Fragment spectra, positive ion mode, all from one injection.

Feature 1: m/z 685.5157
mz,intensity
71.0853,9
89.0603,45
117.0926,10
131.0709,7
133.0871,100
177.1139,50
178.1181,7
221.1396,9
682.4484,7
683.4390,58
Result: Fragment formulas: 177.1139 C8H17O4+, 133.0871 C6H13O3+, 89.0603 C4H9O2+. Likely formula C35H72O12 ([M+H]+, ion C35H73O12+). Class: Organooxygen compounds. tR 433 s.
Ranked candidates for C35H72O12 [M+H]+: CCCCCCCCCCCCCOCCOCCOCCOCCOCCOCCOCCOCCOCCOCCOCCO (42%); CC(C)CCCCCCCCCCOCCOCCOCCOCCOCCOCCOCCOCCOCCOCCOCCO (5%); not listed (53%)

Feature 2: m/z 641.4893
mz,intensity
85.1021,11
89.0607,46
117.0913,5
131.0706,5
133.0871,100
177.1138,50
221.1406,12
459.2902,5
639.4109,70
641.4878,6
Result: Likely formula C33H68O11 ([M+H]+, ion C33H69O11+). A better scan would help confirm this. tR 433 s.
Ranked candidates for C33H68O11 [M+H]+: C13-Alcohol-10-ethoxylate, CCCCCCCCCCCCCOCCOCCOCCOCCOCCOCCOCCOCCOCCOCCO (27%); not listed (73%)

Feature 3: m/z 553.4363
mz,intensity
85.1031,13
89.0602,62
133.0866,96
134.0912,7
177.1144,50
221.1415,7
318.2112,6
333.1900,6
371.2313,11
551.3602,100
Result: Likely formula C29H60O9 ([M+H]+, ion C29H61O9+). Class: Organooxygen compounds. A better scan would help confirm this. tR 434 s.
Ranked candidates for C29H60O9 [M+H]+: CCCCCCCCCCCCCOCCOCCOCCOCCOCCOCCOCCOCCO (19%); not listed (81%)

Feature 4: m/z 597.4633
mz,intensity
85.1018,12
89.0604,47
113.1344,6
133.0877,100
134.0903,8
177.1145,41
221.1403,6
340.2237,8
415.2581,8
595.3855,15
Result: Likely formula C31H64O10 ([M+H]+, ion C31H65O10+). A better scan would help confirm this. tR 436 s.
Ranked candidates for C31H64O10 [M+H]+: CCCCCCCCCCCCCOCCOCCOCCOCCOCCOCCOCCOCCOCCO (19%); CC(C)CCCCCCCCCCOCCOCCOCCOCCOCCOCCOCCOCCOCCO (3%); not listed (78%)

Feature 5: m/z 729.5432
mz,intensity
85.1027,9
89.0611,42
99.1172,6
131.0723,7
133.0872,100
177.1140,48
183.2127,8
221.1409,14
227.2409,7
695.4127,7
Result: Tentative composition C37H77O13+. This ion alone may not settle the call. tR 436 s.

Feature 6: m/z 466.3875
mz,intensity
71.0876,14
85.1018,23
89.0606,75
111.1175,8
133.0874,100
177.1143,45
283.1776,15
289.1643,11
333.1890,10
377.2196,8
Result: Fragments with one fitting formula: 111.1175 C8H15+, 89.0606 C4H9O2+, 85.1018 C6H13+. Possible markers: 89.0606 (polyethylene glycol unit). No formula scored well. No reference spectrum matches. tR 440 s.

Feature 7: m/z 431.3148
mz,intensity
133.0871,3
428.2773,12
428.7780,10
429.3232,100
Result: Tentative composition C25H44NaO4+. This ion alone may not settle the call. Much of the strong signal is not assigned to this ion. tR 440 s.

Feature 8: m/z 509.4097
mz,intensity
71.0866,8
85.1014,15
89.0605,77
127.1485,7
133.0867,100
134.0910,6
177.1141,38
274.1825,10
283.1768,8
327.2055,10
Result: Likely formula C27H56O8 ([M+H]+, ion C27H57O8+). Class: Organooxygen compounds. A better scan would help confirm this. tR 441 s.
Ranked candidates for C27H56O8 [M+H]+: CCCCCCCCCCCCCOCCOCCOCCOCCOCCOCCOCCO (10%); CC(C)CCCCCCCCCCOCCOCCOCCOCCOCCOCCOCCO (8%); not listed (82%)

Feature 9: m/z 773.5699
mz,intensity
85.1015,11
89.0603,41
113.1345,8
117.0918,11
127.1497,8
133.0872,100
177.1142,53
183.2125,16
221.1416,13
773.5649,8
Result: Fragments with one fitting formula: 113.1345 C8H17+, 89.0603 C4H9O2+, 85.1015 C6H13+. Possible markers: 89.0603 (polyethylene glycol unit). No formula scored well. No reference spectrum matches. tR 441 s.

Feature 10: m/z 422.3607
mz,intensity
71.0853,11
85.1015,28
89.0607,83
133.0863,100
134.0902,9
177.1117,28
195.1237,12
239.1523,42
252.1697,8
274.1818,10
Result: Fragments with one fitting formula: 89.0607 C4H9O2+, 85.1015 C6H13+, 71.0853 C5H11+. Possible markers: 89.0607 (polyethylene glycol unit). No formula scored well. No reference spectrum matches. tR 441 s.

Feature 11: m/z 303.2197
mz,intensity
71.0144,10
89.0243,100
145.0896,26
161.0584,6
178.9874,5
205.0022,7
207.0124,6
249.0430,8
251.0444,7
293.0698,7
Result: Likely formula C16H30O5 ([M+H]+, ion C16H31O5+). A better scan would help confirm this. tR 445 s.
Ranked candidates for C16H30O5 [M+H]+: dibutyl 2-butoxybutanedioate, CCCCOC(=O)CC(OCCCC)C(=O)OCCCC (47%); bis(2-methylpropyl) 2-(2-methylpropoxy)butanedioate, CC(C)COC(=O)CC(OCC(C)C)C(=O)OCC(C)C (8%); not listed (45%)

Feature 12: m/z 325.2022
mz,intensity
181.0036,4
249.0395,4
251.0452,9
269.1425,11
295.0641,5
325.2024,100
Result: Tentative composition C18H29O5+. Possibly formed in the source. tR 446 s.

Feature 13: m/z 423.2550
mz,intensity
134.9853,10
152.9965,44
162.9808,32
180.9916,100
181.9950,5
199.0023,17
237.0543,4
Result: Likely formula C20H39O7P ([M+H]+, ion C20H40O7P+). A better scan would help confirm this. tR 447 s.
Ranked candidates for C20H39O7P [M+H]+: dibutyl 2-dibutoxyphosphorylbutanedioate, CCCCOC(=O)CC(C(=O)OCCCC)P(=O)(OCCCC)OCCCC (50%); not listed (50%)

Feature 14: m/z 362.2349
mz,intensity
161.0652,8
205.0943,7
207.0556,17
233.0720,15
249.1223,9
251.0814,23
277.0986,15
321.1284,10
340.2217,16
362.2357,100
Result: Likely calcium adduct ion: CaC17H39N2OCl+. tR 451 s.

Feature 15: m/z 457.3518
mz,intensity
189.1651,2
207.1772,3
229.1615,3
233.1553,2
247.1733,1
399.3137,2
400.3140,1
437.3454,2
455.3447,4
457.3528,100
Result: Tentative composition C24H50NaO6+. This ion alone may not settle the call. tR 456 s.

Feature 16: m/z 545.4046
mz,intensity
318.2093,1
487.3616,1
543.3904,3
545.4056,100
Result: Tentative composition C28H58NaO8+. This ion alone may not settle the call. tR 456 s.

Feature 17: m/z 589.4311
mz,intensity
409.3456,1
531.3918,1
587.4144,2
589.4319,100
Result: Tentative composition C30H62NaO9+. This ion alone may not settle the call. tR 459 s.

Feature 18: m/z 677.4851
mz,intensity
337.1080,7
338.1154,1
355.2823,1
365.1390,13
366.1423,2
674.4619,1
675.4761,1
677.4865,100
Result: Tentative composition C34H70NaO11+. This ion alone may not settle the call. tR 463 s.

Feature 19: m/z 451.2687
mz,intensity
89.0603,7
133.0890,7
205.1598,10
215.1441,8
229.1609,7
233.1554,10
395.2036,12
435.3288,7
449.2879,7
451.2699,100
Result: Precursor loses C4H8 to 395.2036. Tentative composition C23H40NaO7+. This ion alone may not settle the call. tR 470 s.

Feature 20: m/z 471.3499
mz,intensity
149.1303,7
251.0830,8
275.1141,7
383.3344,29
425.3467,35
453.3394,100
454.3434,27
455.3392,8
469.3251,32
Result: Precursor loses H2O to 453.3394, CH2O2 to 425.3467. Likely formula C30H46O4 ([M+H]+, ion C30H47O4+). A better scan would help confirm this. tR 471 s.

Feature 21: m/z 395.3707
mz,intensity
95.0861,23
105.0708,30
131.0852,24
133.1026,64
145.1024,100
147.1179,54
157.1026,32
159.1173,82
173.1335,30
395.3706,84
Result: Fragments: 159.1173 C12H15+, 145.1024 C11H13+, 133.1026 C10H13+. Likely formula C29H50O2 ([M+H-2H2O]+, ion C29H47+). Class: Steroids and steroid derivatives. tR 472 s.

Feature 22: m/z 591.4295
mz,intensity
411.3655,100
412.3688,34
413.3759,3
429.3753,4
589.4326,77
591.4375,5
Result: Precursor loses C6H12O6 to 411.3655. Likely formula C35H58O7 ([M+H]+, ion C35H59O7+). A better scan would help confirm this. tR 477 s.
Ranked candidates for C35H58O7 [M+H]+: CCC(CCC(C)C1CCC2C3C(=O)C=C4CC(OC5OC(CO)C(O)C(O)C5O)CCC4(C)C3CCC12C)C(C)C (43%); not listed (57%)

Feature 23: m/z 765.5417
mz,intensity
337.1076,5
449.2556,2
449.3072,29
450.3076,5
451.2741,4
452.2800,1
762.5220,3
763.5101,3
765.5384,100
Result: Tentative composition C42H79NaO8P+. This ion alone may not settle the call. tR 478 s.

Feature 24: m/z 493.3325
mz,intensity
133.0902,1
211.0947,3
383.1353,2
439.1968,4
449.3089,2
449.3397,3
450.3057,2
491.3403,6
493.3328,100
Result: Precursor loses CO2 to 449.3397. Tentative composition C30H46NaO4+. This ion alone may not settle the call. tR 480 s.

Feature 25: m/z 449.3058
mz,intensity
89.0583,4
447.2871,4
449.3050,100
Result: Ion formula C28H42NaO3+; adduct and structure open. This ion alone may not settle the call. tR 485 s.

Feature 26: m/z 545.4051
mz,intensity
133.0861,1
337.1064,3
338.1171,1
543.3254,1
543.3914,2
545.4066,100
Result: Ion formula C28H58NaO8+; adduct and structure open. This ion alone may not settle the call. tR 487 s.

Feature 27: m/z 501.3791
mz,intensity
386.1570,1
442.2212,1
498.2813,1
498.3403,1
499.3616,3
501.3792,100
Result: Tentative composition C26H54NaO7+. This ion alone may not settle the call. tR 488 s.

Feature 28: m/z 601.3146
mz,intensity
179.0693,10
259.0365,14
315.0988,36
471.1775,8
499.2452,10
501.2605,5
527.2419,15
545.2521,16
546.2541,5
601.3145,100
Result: Precursor loses C4H8 to 545.2521. Likely formula C28H51O10P ([M+Na]+, ion C28H51NaO10P+). A better scan would help confirm this. tR 493 s.

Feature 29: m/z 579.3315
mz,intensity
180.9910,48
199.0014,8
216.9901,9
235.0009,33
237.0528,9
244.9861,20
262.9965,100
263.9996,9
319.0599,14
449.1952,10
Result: Likely formula C28H51O10P ([M+H]+, ion C28H52O10P+). A better scan would help confirm this. tR 493 s.
Ranked candidates for C28H51O10P [M+H]+: CCCCOC(=O)CC(C(=O)OCCCC)P(=O)(OCCCC)C(CC(=O)OCCCC)C(=O)OCCCC (in silico) (13%); not listed (87%)

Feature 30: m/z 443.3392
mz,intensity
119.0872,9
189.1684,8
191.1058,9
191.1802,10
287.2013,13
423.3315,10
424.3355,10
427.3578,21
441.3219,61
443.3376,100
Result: Tentative composition C29H45O3+. The selected precursor is its M+2 isotope peak. tR 497 s.

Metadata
Organism or sample type: Homo sapiens
MS platform: maXis
Study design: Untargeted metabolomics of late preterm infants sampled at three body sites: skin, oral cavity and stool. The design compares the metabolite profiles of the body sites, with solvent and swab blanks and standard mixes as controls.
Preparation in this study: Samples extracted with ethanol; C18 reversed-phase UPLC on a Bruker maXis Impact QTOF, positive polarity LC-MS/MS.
Material: skin swab
Clinical group: healthy late preterm infant
Method: C18 RP-UPLC maXis Impact positive mode
Repository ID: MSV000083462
